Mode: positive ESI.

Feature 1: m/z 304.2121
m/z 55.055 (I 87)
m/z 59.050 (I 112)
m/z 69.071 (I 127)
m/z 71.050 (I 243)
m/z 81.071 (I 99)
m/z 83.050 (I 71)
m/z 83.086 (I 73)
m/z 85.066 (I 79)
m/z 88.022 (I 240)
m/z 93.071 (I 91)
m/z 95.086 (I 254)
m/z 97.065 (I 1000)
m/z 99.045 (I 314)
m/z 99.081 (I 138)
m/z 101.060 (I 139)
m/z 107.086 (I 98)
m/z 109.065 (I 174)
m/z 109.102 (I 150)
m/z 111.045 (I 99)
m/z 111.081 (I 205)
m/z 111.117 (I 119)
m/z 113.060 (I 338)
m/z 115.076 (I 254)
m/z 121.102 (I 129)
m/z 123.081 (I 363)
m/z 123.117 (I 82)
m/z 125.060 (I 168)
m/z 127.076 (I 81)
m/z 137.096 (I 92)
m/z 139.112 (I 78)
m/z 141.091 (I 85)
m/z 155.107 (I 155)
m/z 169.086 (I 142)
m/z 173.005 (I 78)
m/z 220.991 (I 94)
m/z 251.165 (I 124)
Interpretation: Likely formula C15H26O5 ([M+NH4]+, ion C15H30NO5+). (p = 0.84). Retention time: 13.9 min.

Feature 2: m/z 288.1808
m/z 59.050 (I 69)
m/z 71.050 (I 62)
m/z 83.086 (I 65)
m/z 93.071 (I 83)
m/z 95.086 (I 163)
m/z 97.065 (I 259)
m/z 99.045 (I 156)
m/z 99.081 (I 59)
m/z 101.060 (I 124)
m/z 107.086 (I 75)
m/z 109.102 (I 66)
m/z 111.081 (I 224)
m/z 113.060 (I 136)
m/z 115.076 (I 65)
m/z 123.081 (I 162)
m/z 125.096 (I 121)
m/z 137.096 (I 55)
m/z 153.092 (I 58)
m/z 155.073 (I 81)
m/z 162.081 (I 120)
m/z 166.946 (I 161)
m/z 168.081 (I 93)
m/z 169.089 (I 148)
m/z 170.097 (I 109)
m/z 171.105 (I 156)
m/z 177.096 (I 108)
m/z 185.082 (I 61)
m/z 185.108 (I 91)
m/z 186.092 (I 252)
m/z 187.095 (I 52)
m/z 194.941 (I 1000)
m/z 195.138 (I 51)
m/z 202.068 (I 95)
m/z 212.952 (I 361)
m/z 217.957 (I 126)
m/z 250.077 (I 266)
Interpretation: Tentative composition C14H26NO5+. Another ion of the same compound would help confirm this. Much of the strong signal is not assigned to this ion. Retention time: 13.9 min.

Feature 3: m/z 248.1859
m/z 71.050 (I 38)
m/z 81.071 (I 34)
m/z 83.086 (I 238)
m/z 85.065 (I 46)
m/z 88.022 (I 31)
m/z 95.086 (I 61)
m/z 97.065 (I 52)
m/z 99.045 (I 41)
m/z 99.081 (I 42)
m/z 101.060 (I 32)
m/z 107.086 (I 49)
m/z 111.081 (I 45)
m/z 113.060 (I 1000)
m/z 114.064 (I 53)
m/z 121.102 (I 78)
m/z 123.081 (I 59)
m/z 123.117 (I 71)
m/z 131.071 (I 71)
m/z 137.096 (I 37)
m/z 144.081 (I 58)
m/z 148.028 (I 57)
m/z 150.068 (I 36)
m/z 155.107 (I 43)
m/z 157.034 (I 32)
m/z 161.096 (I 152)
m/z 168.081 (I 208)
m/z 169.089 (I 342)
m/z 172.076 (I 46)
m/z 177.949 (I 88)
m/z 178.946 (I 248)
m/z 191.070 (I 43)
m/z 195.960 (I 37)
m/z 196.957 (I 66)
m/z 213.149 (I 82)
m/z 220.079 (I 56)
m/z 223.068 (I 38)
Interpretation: Tentative composition C12H26NO4+. (p = 0.83). Retention time: 13.9 min.

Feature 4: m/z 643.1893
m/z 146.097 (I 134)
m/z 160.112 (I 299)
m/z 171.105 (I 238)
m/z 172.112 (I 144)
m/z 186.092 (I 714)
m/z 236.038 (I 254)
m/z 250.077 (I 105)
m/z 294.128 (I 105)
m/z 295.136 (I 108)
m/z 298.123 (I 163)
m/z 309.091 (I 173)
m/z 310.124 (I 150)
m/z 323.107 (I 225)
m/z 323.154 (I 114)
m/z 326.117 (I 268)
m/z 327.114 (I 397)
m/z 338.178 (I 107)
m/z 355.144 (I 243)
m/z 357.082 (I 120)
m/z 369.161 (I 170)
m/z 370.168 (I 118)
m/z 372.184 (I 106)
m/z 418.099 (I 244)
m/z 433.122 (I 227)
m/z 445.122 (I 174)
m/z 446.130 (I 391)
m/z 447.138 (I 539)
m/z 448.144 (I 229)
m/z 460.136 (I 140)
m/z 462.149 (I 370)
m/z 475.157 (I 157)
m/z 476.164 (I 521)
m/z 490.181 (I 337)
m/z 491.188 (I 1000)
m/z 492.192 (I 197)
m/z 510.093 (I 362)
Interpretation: By mass alone: 172.112 C12H14N+, 160.112 C11H14N+, 146.097 C10H12N+. No formula scored well. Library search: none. Retention time: 13.9 min.

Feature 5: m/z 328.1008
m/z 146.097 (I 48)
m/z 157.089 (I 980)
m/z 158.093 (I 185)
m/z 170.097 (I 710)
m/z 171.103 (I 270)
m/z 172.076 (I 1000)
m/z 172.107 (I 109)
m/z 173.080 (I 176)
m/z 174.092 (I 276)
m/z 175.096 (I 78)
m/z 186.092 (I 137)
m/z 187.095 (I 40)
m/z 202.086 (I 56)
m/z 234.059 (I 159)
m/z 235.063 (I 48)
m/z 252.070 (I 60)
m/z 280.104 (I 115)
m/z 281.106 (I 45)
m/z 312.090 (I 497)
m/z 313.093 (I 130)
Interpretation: Formula candidates: C18H18NO3S+ 0.60; C12H19NNaO8+ 0.38. Top candidate: [M+H]+ of C18H17NO3S. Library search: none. Retention time: 13.9 min.

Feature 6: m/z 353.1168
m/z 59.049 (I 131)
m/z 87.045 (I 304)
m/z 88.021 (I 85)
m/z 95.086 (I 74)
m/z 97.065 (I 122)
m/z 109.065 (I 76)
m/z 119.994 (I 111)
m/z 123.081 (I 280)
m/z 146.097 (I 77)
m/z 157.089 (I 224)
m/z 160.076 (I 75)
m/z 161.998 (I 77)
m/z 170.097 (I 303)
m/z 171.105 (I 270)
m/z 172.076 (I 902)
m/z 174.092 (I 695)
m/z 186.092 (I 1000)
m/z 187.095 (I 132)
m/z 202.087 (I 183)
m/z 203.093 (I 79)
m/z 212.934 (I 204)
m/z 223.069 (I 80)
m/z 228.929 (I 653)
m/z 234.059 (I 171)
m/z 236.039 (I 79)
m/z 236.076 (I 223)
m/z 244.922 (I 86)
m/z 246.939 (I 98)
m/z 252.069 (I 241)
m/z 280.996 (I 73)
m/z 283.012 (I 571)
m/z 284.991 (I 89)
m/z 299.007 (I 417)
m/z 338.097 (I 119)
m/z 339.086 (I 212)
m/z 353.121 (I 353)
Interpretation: Tentative composition C16H21N2O5S+. (p = 0.57). Retention time: 13.9 min.
Ranked candidates for C16H20N2O5S [M+H]+: CC(O)C(NS(=O)(=O)c1cccc2c(N(C)C)cccc12)C(=O)O, p=38%; not listed, p=62%

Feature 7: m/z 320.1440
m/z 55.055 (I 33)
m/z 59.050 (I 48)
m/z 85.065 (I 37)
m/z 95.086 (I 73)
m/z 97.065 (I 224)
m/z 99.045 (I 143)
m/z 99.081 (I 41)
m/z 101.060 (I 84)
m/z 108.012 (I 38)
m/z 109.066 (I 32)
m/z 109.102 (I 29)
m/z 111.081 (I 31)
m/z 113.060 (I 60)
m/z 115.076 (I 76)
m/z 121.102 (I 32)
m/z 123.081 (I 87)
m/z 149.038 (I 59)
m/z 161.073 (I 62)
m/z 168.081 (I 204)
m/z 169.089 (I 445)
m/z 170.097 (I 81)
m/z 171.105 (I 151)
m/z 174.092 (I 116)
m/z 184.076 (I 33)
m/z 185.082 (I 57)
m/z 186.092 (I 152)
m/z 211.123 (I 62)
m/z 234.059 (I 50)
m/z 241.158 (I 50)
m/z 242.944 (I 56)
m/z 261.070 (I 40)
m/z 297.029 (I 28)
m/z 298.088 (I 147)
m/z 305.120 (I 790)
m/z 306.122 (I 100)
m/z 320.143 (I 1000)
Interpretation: By mass alone: 123.081 C8H11O+, 115.076 C6H11O2+, 113.060 C6H9O2+, 101.060 C5H9O2+, 99.045 C5H7O2+, 97.065 C6H9O+, 95.086 C7H11+, 59.050 C3H7O+. Formula candidates: C16H22N3O2S+ 0.14. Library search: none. Retention time: 14.0 min.

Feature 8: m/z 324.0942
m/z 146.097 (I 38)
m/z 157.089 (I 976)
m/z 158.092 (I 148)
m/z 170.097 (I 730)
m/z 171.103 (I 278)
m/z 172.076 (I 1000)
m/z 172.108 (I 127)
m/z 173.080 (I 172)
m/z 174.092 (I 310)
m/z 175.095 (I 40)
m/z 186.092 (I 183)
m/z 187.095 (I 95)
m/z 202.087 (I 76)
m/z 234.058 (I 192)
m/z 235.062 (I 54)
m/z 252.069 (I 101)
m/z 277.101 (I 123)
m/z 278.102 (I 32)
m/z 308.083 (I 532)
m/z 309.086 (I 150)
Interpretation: No formula scored well. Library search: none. Retention time: 13.9 min.

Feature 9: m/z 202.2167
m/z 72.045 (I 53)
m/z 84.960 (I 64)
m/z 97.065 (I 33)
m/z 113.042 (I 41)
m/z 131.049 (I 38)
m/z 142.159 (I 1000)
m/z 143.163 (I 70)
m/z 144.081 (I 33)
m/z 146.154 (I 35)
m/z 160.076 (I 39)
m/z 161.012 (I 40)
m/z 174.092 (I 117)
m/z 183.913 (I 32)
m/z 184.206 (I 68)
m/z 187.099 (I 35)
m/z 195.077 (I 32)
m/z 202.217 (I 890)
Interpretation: Likely formula C12H27NO ([M+H]+, ion C12H28NO+). (p = 0.80). Retention time: 13.9 min.

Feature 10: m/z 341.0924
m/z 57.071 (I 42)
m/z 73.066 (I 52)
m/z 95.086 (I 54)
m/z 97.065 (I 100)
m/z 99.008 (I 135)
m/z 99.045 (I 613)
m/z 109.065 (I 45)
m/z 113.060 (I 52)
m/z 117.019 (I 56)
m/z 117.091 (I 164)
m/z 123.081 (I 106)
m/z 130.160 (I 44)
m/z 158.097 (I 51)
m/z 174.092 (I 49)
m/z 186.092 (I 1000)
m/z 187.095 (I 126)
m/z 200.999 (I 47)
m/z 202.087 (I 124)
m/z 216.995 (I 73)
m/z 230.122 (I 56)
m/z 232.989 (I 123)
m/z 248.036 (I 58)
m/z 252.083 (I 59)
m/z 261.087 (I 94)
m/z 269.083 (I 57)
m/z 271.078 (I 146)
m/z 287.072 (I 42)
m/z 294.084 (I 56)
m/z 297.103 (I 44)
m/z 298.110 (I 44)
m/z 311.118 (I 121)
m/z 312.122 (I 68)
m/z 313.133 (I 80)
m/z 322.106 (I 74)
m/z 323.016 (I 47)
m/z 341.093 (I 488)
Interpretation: By mass alone: 123.081 C8H11O+, 117.091 C6H13O2+, 117.019 C4H5O4+, 99.045 C5H7O2+, 99.008 C4H3O3+, 97.065 C6H9O+, 95.086 C7H11+, 73.066 C4H9O+. No formula scored well. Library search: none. Retention time: 13.9 min.

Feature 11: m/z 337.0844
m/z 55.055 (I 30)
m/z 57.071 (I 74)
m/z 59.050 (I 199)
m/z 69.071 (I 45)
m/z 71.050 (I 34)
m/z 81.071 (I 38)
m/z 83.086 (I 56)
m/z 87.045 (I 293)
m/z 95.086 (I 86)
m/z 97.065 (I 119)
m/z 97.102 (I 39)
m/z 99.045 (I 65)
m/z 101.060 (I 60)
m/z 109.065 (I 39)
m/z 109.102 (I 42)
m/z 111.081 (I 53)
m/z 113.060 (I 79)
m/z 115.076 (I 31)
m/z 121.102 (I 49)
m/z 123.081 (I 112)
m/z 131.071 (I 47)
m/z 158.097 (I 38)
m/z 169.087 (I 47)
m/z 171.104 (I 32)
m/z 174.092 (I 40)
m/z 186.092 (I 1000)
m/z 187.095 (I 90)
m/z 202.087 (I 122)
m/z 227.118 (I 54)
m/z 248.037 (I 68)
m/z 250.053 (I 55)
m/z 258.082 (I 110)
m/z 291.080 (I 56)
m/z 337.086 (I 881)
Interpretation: By mass alone: 123.081 C8H11O+, 113.060 C6H9O2+, 99.045 C5H7O2+, 97.065 C6H9O+, 95.086 C7H11+, 87.045 C4H7O2+, 59.050 C3H7O+, 57.071 C4H9+. No formula scored well. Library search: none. Retention time: 13.9 min.

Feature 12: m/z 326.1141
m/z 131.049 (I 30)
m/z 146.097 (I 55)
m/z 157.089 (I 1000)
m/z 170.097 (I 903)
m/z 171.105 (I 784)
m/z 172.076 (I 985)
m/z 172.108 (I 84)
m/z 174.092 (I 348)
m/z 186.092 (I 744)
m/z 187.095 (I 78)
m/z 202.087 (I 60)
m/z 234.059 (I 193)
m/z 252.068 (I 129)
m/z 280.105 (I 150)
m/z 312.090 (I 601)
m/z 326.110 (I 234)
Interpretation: By mass alone: 146.097 C10H12N+. Formula candidates: C17H16N3O4+ 0.83. Top candidate: [M+H]+ of C17H15N3O4. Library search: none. Retention time: 13.9 min.

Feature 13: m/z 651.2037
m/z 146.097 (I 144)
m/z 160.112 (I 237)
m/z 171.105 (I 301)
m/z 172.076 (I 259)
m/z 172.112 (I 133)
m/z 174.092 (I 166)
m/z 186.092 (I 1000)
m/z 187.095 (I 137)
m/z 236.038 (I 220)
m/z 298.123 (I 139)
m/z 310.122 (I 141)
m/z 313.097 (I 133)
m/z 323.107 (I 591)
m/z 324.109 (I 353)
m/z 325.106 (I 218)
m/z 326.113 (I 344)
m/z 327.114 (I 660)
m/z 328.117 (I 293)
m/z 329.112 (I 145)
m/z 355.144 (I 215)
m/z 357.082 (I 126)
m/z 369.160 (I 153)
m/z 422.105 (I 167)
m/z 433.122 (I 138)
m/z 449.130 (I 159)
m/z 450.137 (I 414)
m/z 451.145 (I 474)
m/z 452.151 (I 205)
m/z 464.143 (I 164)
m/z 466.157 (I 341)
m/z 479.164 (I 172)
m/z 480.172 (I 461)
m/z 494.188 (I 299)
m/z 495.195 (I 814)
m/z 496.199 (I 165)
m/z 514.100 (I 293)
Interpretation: By mass alone: 160.112 C11H14N+, 146.097 C10H12N+. Formula candidates: C29H35N2O15+ 0.23. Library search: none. Retention time: 13.9 min.

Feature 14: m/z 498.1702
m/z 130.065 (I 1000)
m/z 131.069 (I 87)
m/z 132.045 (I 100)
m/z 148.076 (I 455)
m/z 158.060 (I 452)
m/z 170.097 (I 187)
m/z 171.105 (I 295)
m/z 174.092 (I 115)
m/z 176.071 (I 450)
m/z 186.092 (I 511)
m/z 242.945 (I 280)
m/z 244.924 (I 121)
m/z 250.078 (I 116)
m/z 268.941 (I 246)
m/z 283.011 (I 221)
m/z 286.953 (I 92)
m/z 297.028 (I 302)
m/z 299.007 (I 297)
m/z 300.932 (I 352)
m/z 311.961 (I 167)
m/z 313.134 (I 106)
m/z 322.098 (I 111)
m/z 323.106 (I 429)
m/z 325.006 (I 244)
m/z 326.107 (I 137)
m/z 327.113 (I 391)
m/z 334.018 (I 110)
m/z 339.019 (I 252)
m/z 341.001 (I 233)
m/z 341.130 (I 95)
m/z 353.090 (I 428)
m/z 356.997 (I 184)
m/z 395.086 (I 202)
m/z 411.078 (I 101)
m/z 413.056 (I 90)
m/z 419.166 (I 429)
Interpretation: By mass alone: 130.065 C9H8N+. No formula scored well. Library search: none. Retention time: 13.9 min.

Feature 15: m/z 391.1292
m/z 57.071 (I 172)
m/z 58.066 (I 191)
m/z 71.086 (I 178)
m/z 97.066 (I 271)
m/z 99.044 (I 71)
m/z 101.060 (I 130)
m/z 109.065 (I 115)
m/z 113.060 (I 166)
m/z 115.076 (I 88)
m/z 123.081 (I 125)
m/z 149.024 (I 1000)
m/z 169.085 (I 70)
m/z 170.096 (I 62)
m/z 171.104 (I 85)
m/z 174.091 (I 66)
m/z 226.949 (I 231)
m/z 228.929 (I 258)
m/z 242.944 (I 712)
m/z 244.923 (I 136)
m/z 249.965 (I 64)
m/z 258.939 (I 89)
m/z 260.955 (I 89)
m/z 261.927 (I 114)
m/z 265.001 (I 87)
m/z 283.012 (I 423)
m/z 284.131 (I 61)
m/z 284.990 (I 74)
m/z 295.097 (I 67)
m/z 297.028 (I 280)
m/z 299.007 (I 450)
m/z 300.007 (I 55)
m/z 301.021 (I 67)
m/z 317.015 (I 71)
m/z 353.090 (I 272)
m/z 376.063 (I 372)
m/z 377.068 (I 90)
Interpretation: By mass alone: 123.081 C8H11O+, 113.060 C6H9O2+, 109.065 C7H9O+, 101.060 C5H9O2+, 97.066 C6H9O+, 71.086 C5H11+, 58.066 C3H8N+, 57.071 C4H9+. No formula scored well. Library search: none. Retention time: 13.9 min.

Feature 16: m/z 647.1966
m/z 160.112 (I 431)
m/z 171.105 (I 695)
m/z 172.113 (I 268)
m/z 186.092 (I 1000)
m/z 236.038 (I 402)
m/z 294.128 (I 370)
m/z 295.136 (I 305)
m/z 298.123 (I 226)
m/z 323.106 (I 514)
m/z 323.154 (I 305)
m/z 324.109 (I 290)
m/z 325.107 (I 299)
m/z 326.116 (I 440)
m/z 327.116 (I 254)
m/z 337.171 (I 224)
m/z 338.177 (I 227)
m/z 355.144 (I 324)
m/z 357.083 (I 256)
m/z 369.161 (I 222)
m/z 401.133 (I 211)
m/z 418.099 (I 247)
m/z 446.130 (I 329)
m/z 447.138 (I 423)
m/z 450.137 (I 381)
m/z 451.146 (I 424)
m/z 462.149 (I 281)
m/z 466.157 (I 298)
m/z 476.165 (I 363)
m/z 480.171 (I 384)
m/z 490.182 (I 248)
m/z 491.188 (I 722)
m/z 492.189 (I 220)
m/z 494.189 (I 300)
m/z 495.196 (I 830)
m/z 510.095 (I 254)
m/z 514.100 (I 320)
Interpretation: By mass alone: 172.113 C12H14N+, 160.112 C11H14N+. No formula scored well. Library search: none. Retention time: 13.9 min.

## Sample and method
Source given for the study: environmental samples
Study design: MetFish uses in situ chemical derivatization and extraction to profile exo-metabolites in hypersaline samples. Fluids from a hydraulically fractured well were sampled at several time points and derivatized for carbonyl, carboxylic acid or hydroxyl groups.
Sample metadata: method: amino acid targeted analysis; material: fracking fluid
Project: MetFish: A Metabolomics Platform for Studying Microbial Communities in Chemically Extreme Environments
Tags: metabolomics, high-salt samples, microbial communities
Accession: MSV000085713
